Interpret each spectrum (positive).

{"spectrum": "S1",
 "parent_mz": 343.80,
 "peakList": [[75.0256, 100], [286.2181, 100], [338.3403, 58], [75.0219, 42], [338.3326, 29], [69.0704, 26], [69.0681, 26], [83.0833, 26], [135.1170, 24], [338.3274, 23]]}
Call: Fragments with one fitting formula: 135.1170 C10H15+. Eluted at 16.9 min.

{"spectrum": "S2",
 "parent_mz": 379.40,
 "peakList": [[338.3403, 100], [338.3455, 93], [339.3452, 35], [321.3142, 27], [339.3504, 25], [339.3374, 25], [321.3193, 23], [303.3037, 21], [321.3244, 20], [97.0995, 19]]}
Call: Not annotated. Eluted at 16.9 min.

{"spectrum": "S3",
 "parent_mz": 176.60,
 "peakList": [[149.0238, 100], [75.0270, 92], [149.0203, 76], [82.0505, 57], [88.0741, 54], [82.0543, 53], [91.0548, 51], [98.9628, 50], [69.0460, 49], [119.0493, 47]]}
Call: No annotation. Eluted at 16.9 min.

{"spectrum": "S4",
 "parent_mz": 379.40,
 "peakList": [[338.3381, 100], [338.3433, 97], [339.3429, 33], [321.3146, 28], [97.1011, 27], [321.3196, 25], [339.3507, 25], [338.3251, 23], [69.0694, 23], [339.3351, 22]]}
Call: Fragments with one fitting formula: 97.1011 C7H13+. Eluted at 16.9 min.

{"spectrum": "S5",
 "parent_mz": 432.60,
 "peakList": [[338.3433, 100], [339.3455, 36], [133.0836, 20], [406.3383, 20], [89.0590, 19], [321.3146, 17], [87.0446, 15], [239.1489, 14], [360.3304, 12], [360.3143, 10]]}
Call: Fragments with one fitting formula: 87.0446 C4H7O2+. Eluted at 16.9 min.

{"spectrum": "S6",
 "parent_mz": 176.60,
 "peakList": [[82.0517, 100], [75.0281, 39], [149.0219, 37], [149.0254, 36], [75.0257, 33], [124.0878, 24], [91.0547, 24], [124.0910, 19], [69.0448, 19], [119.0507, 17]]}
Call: Not annotated. Eluted at 16.9 min.

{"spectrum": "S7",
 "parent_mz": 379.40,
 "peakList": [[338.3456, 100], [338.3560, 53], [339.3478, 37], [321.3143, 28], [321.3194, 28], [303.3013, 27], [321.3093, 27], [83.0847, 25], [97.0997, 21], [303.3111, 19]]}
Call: Not annotated. Eluted at 16.9 min.

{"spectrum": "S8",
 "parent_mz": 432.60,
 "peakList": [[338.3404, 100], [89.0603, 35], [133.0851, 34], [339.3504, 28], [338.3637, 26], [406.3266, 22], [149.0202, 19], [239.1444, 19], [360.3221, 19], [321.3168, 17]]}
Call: Not annotated. Eluted at 16.9 min.

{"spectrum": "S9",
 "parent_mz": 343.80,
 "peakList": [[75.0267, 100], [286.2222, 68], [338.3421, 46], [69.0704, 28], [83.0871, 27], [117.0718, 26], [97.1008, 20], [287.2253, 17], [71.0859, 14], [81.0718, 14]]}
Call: Fragments with one fitting formula: 97.1008 C7H13+, 71.0859 C5H11+, 69.0704 C5H9+. Eluted at 17.0 min.

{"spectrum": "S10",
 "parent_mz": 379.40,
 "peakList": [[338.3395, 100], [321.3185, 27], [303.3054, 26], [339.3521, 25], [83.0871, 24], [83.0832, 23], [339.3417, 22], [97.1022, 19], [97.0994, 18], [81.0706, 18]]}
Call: Not annotated. Eluted at 17.0 min.

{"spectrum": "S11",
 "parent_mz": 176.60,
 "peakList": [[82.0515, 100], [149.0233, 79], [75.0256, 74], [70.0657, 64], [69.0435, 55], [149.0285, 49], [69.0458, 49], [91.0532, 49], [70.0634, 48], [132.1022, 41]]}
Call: Unknown. Eluted at 17.0 min.

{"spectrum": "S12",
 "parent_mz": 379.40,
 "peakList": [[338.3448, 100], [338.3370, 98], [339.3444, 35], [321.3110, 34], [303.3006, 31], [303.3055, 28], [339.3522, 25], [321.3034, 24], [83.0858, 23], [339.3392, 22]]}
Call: Fragments with one fitting formula: 83.0858 C6H11+. Eluted at 17.0 min.

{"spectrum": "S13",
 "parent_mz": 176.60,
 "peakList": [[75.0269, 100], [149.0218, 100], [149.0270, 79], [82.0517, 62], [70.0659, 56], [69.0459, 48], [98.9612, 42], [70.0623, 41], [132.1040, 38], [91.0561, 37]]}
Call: Not annotated. Eluted at 17.0 min.

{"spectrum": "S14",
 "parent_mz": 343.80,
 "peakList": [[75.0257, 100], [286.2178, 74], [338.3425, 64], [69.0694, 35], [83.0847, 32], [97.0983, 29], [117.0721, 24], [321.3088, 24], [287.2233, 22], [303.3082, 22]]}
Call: Unassigned. Eluted at 17.0 min.

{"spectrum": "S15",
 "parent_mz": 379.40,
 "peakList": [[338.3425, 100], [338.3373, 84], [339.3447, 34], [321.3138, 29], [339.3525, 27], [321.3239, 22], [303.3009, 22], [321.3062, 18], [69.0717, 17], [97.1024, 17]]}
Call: Not annotated. Eluted at 17.0 min.

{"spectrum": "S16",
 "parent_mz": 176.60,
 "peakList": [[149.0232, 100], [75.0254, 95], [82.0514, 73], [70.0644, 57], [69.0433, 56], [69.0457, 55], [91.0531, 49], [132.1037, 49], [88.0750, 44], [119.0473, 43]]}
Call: Not annotated. Eluted at 17.0 min.

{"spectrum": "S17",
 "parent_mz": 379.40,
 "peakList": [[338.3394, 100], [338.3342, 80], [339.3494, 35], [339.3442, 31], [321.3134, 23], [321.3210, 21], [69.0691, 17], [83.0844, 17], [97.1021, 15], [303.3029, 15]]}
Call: No annotation. Eluted at 17.0 min.

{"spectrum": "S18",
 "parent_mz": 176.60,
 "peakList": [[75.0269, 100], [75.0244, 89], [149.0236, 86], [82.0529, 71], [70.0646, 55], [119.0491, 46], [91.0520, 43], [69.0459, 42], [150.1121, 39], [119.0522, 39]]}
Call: No confident match or formula. Eluted at 17.0 min.

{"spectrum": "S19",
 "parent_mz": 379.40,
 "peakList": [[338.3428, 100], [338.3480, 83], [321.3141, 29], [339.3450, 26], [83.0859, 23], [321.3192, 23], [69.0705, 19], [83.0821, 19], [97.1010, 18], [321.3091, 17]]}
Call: Fragments with one fitting formula: 97.1010 C7H13+, 83.0859 C6H11+. Eluted at 17.0 min.

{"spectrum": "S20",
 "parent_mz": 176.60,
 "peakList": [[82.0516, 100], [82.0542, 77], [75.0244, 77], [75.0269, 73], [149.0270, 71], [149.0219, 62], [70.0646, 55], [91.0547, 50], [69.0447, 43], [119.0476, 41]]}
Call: Unknown. Eluted at 17.0 min.

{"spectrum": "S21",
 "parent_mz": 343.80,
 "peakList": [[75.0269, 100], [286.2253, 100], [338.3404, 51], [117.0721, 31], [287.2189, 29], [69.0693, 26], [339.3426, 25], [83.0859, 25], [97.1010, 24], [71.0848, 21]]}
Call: Fragments with one fitting formula: 97.1010 C7H13+, 83.0859 C6H11+. Eluted at 17.0 min.

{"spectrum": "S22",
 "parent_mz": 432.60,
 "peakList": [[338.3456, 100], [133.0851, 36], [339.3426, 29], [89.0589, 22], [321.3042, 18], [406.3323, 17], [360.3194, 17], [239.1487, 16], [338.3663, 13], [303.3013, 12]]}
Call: Unknown. Eluted at 17.0 min.

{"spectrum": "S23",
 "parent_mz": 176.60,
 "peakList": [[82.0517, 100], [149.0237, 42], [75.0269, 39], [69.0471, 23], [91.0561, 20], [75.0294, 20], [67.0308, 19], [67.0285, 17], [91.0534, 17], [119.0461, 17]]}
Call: Unknown. Eluted at 17.0 min.

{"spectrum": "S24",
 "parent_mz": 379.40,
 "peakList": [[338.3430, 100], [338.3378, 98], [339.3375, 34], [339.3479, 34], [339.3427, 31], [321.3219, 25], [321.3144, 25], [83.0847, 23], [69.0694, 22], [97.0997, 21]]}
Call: No confident match or formula. Eluted at 17.0 min.

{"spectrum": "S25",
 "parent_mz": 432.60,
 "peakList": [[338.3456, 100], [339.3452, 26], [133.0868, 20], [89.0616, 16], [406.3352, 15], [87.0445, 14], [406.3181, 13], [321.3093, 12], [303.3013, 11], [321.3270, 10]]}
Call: Fragments with one fitting formula: 87.0445 C4H7O2+. Eluted at 17.0 min.

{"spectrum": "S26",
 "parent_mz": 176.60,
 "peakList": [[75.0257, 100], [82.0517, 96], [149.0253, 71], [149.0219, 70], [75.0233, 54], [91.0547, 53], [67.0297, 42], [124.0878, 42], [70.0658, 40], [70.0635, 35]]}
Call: Unknown. Eluted at 17.0 min.

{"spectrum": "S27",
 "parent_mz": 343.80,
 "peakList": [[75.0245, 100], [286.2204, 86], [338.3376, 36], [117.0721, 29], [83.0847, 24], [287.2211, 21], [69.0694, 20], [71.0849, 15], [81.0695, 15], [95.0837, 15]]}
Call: Fragments with one fitting formula: 81.0695 C6H9+. Eluted at 17.1 min.

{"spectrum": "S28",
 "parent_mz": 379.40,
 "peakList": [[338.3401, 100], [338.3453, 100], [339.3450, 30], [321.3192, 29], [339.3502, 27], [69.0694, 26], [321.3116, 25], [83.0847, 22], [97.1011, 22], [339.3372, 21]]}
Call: Fragments with one fitting formula: 97.1011 C7H13+. Eluted at 17.1 min.

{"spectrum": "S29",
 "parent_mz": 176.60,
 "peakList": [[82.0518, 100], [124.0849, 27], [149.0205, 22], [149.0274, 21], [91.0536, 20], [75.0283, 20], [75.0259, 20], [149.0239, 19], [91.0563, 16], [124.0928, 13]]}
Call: No annotation. Eluted at 17.1 min.

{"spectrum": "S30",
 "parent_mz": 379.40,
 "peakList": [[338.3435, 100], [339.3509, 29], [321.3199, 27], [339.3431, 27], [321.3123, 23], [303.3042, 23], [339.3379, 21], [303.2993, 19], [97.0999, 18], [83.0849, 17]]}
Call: Unknown. Eluted at 17.1 min.

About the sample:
Source given for the study: Water
Study design: Inter-laboratory trial for non-target analysis of passive sampler extracts from a drinking water treatment plant. Extracts from source river water and treated drinking water (2 or 4 day exposure), a procedural blank and internal standards were analysed by many laboratories with a pre-defined and an in-house LC-HRMS method.
Method: in-house method, reversed-phase LC-HRMS
Material: drinking water passive sampler extract
Tags: Network
MassIVE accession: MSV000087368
